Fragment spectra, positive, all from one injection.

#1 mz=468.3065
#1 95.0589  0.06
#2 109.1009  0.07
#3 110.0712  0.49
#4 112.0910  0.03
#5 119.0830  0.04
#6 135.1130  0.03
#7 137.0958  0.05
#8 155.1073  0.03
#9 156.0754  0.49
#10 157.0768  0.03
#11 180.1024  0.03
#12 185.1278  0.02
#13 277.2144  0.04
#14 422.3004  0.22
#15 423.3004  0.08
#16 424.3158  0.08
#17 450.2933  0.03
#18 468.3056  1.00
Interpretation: Likely formula C24H41N3O6 ([M+H]+, ion C24H42N3O6+). Likely class: Carboxylic acids and derivatives. Confidence 0.77. Observed at 5.2 min.
Peak formulas, by exact mass: 109.1009: C8H13+ | 110.0712: C5H8N3+ | 135.1130: C5H15N2O2+ | 137.0958: C9H13O+ | 156.0754: C6H10N3O2+ | 185.1278: C9H17N2O2+ | 277.2144: C18H29O2+ loss of C6H13N3O4 | 422.3004: C23H40N3O4+ loss of CH2O2 | 424.3158: C23H42N3O4+ loss of CO2 | 450.2933: C24H40N3O5+ loss of H2O | 468.3056: C24H42N3O6+ precursor
Possible structures for C24H41N3O6 [M+H]+ (probability): CCCCCCCCC1OOC(CCCCCCCC(=O)NC(Cc2cnc[nH]2)C(=O)O)O1 (in silico), p=0.11 | none of these, p=0.89

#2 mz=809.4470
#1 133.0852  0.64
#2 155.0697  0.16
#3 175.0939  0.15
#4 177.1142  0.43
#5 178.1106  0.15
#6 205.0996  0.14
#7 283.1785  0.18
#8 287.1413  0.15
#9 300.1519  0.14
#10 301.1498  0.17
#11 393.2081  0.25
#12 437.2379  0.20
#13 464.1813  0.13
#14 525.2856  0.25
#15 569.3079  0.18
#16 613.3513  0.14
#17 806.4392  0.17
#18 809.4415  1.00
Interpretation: Small ions: 155.0697 C8H11O3+. Formula: undetermined. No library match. Observed at 5.3 min.

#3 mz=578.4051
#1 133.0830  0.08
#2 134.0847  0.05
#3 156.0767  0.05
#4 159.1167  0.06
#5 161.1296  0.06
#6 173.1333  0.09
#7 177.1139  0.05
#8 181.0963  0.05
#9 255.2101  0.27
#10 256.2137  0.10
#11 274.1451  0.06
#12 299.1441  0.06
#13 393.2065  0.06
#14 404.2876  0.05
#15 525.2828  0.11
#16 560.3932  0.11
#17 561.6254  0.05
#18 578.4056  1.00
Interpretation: Best ion formula, uncertain: C33H56NO7+. This scan alone may not settle the call. Observed at 5.3 min.

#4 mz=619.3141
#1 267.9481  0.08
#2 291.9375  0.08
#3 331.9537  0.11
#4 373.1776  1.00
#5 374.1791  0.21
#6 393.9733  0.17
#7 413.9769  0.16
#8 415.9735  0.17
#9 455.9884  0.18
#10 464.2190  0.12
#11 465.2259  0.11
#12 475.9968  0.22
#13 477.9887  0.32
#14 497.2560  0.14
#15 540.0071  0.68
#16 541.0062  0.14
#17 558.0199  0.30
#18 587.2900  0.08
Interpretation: Likely formula C34H42N4O7 ([M+H]+, ion C34H43N4O7+). Some main peaks are unassigned, so the spectrum may be mixed. Observed at 5.4 min.

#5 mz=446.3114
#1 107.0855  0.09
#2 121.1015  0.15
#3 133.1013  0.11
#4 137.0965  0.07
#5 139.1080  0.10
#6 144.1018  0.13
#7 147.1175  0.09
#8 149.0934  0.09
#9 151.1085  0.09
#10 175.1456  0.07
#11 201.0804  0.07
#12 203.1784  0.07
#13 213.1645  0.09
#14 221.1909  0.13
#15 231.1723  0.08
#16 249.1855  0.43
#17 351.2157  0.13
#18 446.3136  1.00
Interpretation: Small ions: 144.1018 C7H14NO2+, 133.1013 C10H13+, 121.1015 C9H13+, 107.0855 C8H11+. Formula: undetermined. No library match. Observed at 5.4 min.

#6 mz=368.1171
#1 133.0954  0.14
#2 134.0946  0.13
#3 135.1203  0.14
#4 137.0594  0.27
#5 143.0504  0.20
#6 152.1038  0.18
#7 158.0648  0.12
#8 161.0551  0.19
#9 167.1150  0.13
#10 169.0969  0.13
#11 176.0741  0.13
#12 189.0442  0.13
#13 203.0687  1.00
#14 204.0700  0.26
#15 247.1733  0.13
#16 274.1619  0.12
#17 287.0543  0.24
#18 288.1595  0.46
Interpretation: Mass differences fit SO3 to 288.1595. Formula: undetermined. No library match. Observed at 5.4 min.

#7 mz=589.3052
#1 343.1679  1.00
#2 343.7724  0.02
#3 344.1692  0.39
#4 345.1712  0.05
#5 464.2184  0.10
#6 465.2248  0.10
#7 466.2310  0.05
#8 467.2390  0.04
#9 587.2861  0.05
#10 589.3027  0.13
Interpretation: Tentatively C=CC1=C(C)C(CC2=NC(=Cc3[nH]c(CC4NC(=O)C(C)=C4CC)c(C)c3CCC(=O)O)C(CCC(=O)O)=C2C)NC1=O (C33H40N4O6, [M+H]+). Likely class: Tetrapyrroles and derivatives. Confidence 0.59. Observed at 5.5 min.
Peak formulas, by exact mass: 343.1679: C24H23O2+ | 465.2248: C28H33O6+ loss of C5H8N4 | 589.3027: C33H41N4O6+ precursor
Possible structures for C33H40N4O6 [M+H]+ (probability): C=CC1=C(C)C(CC2=NC(=Cc3[nH]c(CC4NC(=O)C(C)=C4CC)c(C)c3CCC(=O)O)C(CCC(=O)O)=C2C)NC1=O, p=0.59 | none of these, p=0.41

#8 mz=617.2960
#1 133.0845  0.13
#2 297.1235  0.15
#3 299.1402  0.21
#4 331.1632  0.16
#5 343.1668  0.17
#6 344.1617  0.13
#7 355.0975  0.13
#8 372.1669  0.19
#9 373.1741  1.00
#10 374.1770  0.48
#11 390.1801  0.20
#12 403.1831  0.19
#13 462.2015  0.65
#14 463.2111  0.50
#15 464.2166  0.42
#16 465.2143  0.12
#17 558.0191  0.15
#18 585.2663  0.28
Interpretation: Mass differences fit CH4O to 585.2663. Formula: undetermined. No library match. Observed at 5.5 min.

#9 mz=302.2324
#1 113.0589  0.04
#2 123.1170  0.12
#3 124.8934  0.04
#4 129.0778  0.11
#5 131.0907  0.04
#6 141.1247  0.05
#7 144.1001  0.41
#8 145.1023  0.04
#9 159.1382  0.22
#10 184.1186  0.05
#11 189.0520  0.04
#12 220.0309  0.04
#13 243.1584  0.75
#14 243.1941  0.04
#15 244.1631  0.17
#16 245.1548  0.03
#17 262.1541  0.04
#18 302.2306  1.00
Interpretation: Tentatively the lipid CAR 9:0 (C16H31NO4, [M+H]+). This scan alone may not settle the call. Confidence 0.63. Observed at 5.6 min.
Peak formulas, by exact mass: 113.0589: C6H9O2+ loss of C10H23NO2 | 123.1170: C9H15+ loss of C7H17NO4 | 159.1382: C9H19O2+ loss of C7H13NO2 | 243.1584: C13H23O4+ loss of C3H9N | 243.1941: C14H27O3+ loss of C2H5NO | 302.2306: C16H32NO4+ precursor

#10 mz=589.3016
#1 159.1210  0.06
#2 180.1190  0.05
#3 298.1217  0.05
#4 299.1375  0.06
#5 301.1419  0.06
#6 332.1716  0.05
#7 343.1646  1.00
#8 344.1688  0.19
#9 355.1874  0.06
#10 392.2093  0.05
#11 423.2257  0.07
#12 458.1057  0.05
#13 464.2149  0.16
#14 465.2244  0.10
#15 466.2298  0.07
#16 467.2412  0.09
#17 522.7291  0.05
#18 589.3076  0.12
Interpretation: Likely formula C33H40N4O6 ([M+H]+, ion C33H41N4O6+). Likely class: Tetrapyrroles and derivatives. Confidence 0.77. Observed at 5.6 min.
Peak formulas, by exact mass: 298.1217: C21H16NO+ | 299.1375: C17H19N2O3+ | 343.1646: C19H23N2O4+ | 392.2093: C27H26N3+ loss of C6H15NO6 | 423.2257: C25H31N2O4+ loss of C8H10N2O2 | 464.2149: C26H30N3O5+ loss of C7H11NO | 465.2244: C28H33O6+ loss of C5H8N4 | 466.2298: C26H32N3O5+ loss of C7H9NO
Possible structures for C33H40N4O6 [M+H]+ (probability): C=CC1=C(C)C(CC2=NC(=Cc3[nH]c(CC4NC(=O)C(C)=C4CC)c(C)c3CCC(=O)O)C(CCC(=O)O)=C2C)NC1=O, p=0.44 | C=CC1=C(C)C(=O)NC1CC1=NC(=Cc2[nH]c(CC3NC(=O)C(CC)=C3C)c(C)c2CCC(=O)O)C(CCC(=O)O)=C1C, p=0.05 | none of these, p=0.51

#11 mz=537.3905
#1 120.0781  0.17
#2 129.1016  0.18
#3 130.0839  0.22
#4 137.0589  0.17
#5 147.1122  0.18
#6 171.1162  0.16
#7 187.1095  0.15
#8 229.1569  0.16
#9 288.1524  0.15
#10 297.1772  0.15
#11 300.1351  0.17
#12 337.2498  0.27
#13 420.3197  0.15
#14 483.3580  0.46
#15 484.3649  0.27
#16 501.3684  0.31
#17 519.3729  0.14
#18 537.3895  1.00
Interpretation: Best ion formula, uncertain: C30H53N2O6+. Observed at 5.7 min.

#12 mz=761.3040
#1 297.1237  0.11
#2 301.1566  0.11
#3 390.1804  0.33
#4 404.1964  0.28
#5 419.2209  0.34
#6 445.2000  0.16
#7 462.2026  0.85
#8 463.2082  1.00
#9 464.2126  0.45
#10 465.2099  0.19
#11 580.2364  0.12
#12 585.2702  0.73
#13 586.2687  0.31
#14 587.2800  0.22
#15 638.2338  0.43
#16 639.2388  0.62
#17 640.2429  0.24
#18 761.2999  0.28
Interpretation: Best ion formula, uncertain: C39H45N4O12+. This scan alone may not settle the call. Confidence 0.74. Observed at 5.7 min.
Peak formulas, by exact mass: 297.1237: C20H15N3+• | 301.1566: C22H21O+ | 390.1804: C23H24N3O3+ | 463.2082: C28H31O6+ | 580.2364: C28H38NO12+ loss of C11H7N3 | 586.2687: C37H36N3O4+ loss of C2H9NO8 | 761.2999: C39H45N4O12+ precursor
Possible structures for C39H44N4O12 [M+H]+ (probability): Bilirubin glucuronide, C=CC1=C(C)C(=Cc2[nH]c(Cc3[nH]c(C=C4NC(=O)C(C)=C4C=C)c(C)c3CCC(=O)O)c(CCC(=O)OC3OC(C(=O)O)C(O)C(O)C3O)c2C)NC1=O, p=0.15 | mono(glucosyluronic acid)bilirubin, C=CC1=C(C)C(=Cc2[nH]c(Cc3[nH]c(C=C4NC(=O)C(C)=C4C=C)c(C)c3CCC(=O)OC3OC(C(=O)O)C(O)C(O)C3O)c(CCC(=O)O)c2C)NC1=O, p=0.08 | C=CC1=C(C)C(=Cc2[nH]c(Cc3[nH]c(C=C4NC(=O)C(C)=C4C=C)c(C)c3CCC(=O)O)c(CCC(=O)OC3C(O)OC(C(=O)O)C(O)C3O)c2C)NC1=O, p=0.03 | C=CC1=C(C)C(=CC2=NC(Cc3[nH]c(C=C4NC(=O)C(C)=C4C=C)c(C)c3CCC(=O)OC3OC(C(=O)O)C(O)C(O)C3O)C(CCC(=O)O)=C2C)NC1=O, p=0.03 | none of these, p=0.71

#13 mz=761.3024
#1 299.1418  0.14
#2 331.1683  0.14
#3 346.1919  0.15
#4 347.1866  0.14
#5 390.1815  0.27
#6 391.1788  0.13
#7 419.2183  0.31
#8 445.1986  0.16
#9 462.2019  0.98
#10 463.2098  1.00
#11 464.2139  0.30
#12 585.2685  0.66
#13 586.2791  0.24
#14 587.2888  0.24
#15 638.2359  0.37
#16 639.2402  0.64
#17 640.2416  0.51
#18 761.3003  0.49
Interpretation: Best ion formula, uncertain: C39H45N4O12+. This scan alone may not settle the call. Confidence 0.79. Observed at 5.7 min.
Peak formulas, by exact mass: 299.1418: C22H19O+ | 346.1919: C24H26O2+• | 585.2685: C33H37N4O6+ loss of C6H8O6 | 586.2791: C35H40NO7+ loss of C4H5N3O5 | 638.2359: C37H36NO9+ loss of C2H9N3O3 | 640.2416: C36H36N2O9+• | 761.3003: C39H45N4O12+ precursor
Possible structures for C39H44N4O12 [M+H]+ (probability): Bilirubin glucuronide, C=CC1=C(C)C(=Cc2[nH]c(Cc3[nH]c(C=C4NC(=O)C(C)=C4C=C)c(C)c3CCC(=O)O)c(CCC(=O)OC3OC(C(=O)O)C(O)C(O)C3O)c2C)NC1=O, p=0.17 | mono(glucosyluronic acid)bilirubin, C=CC1=C(C)C(=Cc2[nH]c(Cc3[nH]c(C=C4NC(=O)C(C)=C4C=C)c(C)c3CCC(=O)OC3OC(C(=O)O)C(O)C(O)C3O)c(CCC(=O)O)c2C)NC1=O, p=0.09 | C=CC1=C(C)C(=Cc2[nH]c(Cc3[nH]c(C=C4NC(=O)C(C)=C4C=C)c(C)c3CCC(=O)O)c(CCC(=O)OC3C(O)OC(C(=O)O)C(O)C3O)c2C)NC1=O, p=0.04 | C=CC1=C(C)C(=CC2=NC(Cc3[nH]c(C=C4NC(=O)C(C)=C4C=C)c(C)c3CCC(=O)OC3OC(C(=O)O)C(O)C(O)C3O)C(CCC(=O)O)=C2C)NC1=O, p=0.03 | none of these, p=0.67

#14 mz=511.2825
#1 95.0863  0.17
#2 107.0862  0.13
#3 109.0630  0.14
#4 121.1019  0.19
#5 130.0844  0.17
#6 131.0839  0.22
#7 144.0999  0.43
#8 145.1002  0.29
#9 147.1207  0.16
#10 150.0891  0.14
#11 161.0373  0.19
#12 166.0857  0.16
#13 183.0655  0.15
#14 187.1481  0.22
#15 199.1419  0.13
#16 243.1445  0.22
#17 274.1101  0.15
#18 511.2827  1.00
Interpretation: Best ion formula, uncertain: C26H43N2O6S+. This scan alone may not settle the call. Observed at 5.7 min.

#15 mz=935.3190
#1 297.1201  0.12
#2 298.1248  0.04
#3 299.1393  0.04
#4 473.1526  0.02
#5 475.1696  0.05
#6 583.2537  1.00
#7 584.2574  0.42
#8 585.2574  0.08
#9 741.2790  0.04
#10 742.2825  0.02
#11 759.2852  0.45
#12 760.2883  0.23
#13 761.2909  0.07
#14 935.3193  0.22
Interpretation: Best ion formula, uncertain: C45H51N4O18+. Confidence 0.54. Observed at 6.0 min.
Peak formulas, by exact mass: 297.1201: C14H19NO6+• | 759.2852: C39H43N4O12+ loss of C6H8O6 | 760.2883: C36H46N3O15+ loss of C9H5NO3 | 935.3193: C45H51N4O18+ precursor

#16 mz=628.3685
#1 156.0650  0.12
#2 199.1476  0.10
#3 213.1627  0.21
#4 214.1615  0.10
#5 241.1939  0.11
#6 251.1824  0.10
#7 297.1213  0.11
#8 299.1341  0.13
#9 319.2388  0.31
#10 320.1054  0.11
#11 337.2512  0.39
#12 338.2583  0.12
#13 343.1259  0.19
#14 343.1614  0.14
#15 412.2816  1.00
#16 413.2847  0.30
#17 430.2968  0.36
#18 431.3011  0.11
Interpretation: Likely formula C32H53NO11 ([M+H]+, ion C32H54NO11+). Likely class: Steroids and steroid derivatives. Confidence 0.82. Observed at 6.0 min.
Peak formulas, by exact mass: 156.0650: C7H10NO3+ | 199.1476: C15H19+ | 213.1627: C16H21+ | 241.1939: C18H25+ | 299.1341: C14H21NO6+• | 320.1054: C23H14NO+ | 337.2512: C24H33O+ | 338.2583: C24H34O+• | 343.1259: C15H21NO8+• | 343.1614: C16H25NO7+• | 412.2816: C23H40O6+•
Possible structures for C32H53NO11 [M+H]+ (probability): CC(CCC(=O)NCC(=O)O)C1CCC2C3C(O)CC4CC(OC5OC(CO)C(O)C(O)C5O)CCC4(C)C3CC(O)C12C (in silico), p=0.11 | CC(CCC(=O)NCC(=O)O)C1CCC2C3C(OC4OC(CO)C(O)C(O)C4O)CC4CC(O)CCC4(C)C3CC(O)C12C (in silico), p=0.03 | none of these, p=0.86

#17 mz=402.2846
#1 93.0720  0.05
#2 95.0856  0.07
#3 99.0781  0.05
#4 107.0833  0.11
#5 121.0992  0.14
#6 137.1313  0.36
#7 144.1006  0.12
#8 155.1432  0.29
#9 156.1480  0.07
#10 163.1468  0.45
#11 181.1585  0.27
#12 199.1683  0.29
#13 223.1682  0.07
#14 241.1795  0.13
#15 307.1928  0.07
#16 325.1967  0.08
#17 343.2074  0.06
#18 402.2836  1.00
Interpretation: Likely formula C21H39NO6 ([M+H]+, ion C21H40NO6+). Confidence 0.84. Observed at 6.0 min.
Peak formulas, by exact mass: 95.0856: C7H11+ | 137.1313: C10H17+ | 144.1006: C7H14NO2+ | 155.1432: C10H19O+ | 163.1468: C12H19+ | 181.1585: C12H21O+ | 199.1683: C12H23O2+ | 223.1682: C14H23O2+ loss of C7H17NO4 | 241.1795: C14H25O3+ loss of C7H15NO3 | 402.2836: C21H40NO6+ precursor

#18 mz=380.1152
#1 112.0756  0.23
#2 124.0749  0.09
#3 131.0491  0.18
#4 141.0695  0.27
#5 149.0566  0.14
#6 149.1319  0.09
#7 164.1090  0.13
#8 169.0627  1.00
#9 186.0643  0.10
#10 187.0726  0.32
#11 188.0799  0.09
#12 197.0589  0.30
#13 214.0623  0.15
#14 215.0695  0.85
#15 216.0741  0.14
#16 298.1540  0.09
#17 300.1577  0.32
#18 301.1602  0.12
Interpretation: Likely formula C18H21NO6S ([M+H]+, ion C18H22NO6S+). Confidence 0.90. Observed at 6.1 min.
Peak formulas, by exact mass: 112.0756: C6H10NO+ | 124.0749: C7H10NO+ | 131.0491: C9H7O+ | 141.0695: C11H9+ | 149.1319: C11H17+ | 197.0589: C13H9O2+ loss of C5H13NO4S | 214.0623: C13H10O3+• | 215.0695: C13H11O3+ loss of C5H11NO3S | 300.1577: C18H22NO3+ loss of SO3

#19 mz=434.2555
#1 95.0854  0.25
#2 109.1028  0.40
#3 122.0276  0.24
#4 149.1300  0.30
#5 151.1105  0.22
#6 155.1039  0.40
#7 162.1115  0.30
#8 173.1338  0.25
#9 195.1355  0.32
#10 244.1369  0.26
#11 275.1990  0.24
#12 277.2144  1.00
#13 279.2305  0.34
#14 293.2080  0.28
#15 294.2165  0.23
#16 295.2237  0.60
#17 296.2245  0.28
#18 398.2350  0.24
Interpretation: Mass differences fit 2 H2O to 398.2350. Small ions: 95.0854 C7H11+. Formula: undetermined. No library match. Observed at 6.1 min.

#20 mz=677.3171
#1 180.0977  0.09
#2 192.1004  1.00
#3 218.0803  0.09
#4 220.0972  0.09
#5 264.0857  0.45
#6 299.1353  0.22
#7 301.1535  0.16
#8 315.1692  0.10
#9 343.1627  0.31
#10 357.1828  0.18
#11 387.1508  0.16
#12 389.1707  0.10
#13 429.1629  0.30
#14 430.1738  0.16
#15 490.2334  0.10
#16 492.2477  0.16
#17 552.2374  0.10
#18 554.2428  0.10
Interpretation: Best ion formula, uncertain: C36H45N4O9+. Confidence 0.68. Observed at 6.1 min.
Peak formulas, by exact mass: 180.0977: C5H14N3O4+ | 192.1004: C11H14NO2+ | 218.0803: C12H12NO3+ | 264.0857: C13H14NO5+ | 299.1353: C14H21NO6+• | 301.1535: C17H21N2O3+ | 315.1692: C18H23N2O3+ | 343.1627: C19H23N2O4+ | 357.1828: C25H25O2+ | 389.1707: C20H25N2O6+ | 429.1629: C22H25N2O7+ | 430.1738: C25H24N3O4+ | 492.2477: C28H34N3O5+ loss of C8H11NO4 | 552.2374: C34H34NO6+ loss of C2H11N3O3

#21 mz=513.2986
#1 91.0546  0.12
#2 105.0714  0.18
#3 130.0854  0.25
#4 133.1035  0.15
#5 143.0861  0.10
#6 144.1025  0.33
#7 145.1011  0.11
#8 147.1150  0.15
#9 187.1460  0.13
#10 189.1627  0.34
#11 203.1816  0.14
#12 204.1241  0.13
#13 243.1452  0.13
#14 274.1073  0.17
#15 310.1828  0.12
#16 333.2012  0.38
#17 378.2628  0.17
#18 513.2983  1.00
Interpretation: Best ion formula, uncertain: C26H45N2O6S+. Confidence 0.56. Observed at 6.2 min.
Peak formulas, by exact mass: 91.0546: C7H7+ | 130.0854: C6H12NO2+ | 133.1035: C7H17S+ | 145.1011: C11H13+ | 189.1627: C14H21+ | 203.1816: C12H27S+ | 204.1241: C12H16N2O+• | 274.1073: C15H16NO4+ | 310.1828: C17H28NO2S+ | 333.2012: C15H29N2O6+ loss of C11H16S | 378.2628: C22H36NO4+ loss of C4H9NO2S | 513.2983: C26H45N2O6S+ precursor
Possible structures for C26H44N2O6S [M+H]+ (probability): CCCCCCCC=CC=CC=CC(CC(=O)OC(CC(=O)[O-])C[N+](C)(C)C)SCC(N)C(=O)O (in silico), p=0.15 | none of these, p=0.85

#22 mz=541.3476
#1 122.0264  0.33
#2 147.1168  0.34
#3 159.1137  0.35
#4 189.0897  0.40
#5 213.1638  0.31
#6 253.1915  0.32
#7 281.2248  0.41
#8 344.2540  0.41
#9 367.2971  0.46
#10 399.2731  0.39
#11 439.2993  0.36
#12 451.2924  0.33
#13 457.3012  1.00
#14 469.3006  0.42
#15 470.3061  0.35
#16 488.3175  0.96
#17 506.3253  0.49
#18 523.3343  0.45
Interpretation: Best ion formula, uncertain: C28H49N2O8+. This scan alone may not settle the call. Confidence 0.73. Observed at 6.2 min.
Peak formulas, by exact mass: 147.1168: C11H15+ | 189.0897: C12H13O2+ | 213.1638: C16H21+ | 281.2248: C21H29+ | 367.2971: C26H39O+ loss of C2H10N2O7 | 399.2731: C22H39O6+ loss of C6H10N2O2 | 439.2993: C20H43N2O8+ loss of C8H6 | 451.2924: C28H39N2O3+ loss of H10O5 | 457.3012: C24H43NO7+• | 469.3006: C25H43NO7+• | 488.3175: C25H46NO8+ loss of C3H3N | 523.3343: C28H47N2O7+ loss of H2O

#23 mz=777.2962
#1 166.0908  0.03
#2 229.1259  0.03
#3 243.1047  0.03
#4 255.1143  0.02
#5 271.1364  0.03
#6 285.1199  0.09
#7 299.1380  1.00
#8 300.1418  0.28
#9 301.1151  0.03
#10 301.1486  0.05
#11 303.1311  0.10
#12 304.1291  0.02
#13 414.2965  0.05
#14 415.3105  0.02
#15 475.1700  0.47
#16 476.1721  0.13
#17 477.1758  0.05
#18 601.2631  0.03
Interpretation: Likely formula C39H44N4O13 ([M+H]+, ion C39H45N4O13+). Likely class: Tetrapyrroles and derivatives. Confidence 0.74. Observed at 6.3 min.
Peak formulas, by exact mass: 299.1380: C17H19N2O3+ | 303.1311: C16H19N2O4+ | 475.1700: C23H27N2O9+

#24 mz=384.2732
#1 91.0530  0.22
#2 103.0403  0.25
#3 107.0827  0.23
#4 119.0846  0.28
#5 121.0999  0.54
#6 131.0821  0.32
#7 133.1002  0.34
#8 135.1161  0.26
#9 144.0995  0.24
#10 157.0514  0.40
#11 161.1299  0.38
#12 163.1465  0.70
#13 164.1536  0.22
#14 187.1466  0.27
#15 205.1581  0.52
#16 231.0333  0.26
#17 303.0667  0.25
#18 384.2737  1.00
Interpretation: Ion formula C21H38NO5+; adduct and structure open. Observed at 6.3 min.

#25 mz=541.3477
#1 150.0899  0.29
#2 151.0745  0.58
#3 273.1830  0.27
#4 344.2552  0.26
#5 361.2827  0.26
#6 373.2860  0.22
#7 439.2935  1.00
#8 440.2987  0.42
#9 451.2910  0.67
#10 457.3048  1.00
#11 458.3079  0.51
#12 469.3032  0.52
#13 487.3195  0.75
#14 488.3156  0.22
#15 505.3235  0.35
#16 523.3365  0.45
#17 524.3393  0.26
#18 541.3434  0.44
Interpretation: Likely formula C28H48N2O8 ([M+H]+, ion C28H49N2O8+). Confidence 0.73. Observed at 6.3 min.
Peak formulas, by exact mass: 150.0899: C9H12NO+ | 151.0745: C9H11O2+ | 273.1830: C18H25O2+ | 344.2552: C22H34NO2+ loss of C6H15NO6 | 361.2827: C22H37N2O2+ loss of C6H12O6 | 439.2935: C27H39N2O3+ loss of CH10O5 | 451.2910: C25H41NO6+• | 457.3048: C27H41N2O4+ loss of CH8O4 | 458.3079: C24H44NO7+ loss of C4H5NO | 469.3032: C28H41N2O4+ loss of H8O4 | 505.3235: C28H45N2O6+ loss of 2 H2O | 523.3365: C28H47N2O7+ loss of H2O | 541.3434: C28H49N2O8+ precursor

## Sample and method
Organisms in the study include: Homo sapiens, Rattus norvegicus
Mass spectrometer: maXis
Preparation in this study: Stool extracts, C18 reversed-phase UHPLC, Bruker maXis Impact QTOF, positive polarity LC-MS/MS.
Run details: material: stool; method: C18 RP-UHPLC, positive mode, Bruker maXis Impact
Study: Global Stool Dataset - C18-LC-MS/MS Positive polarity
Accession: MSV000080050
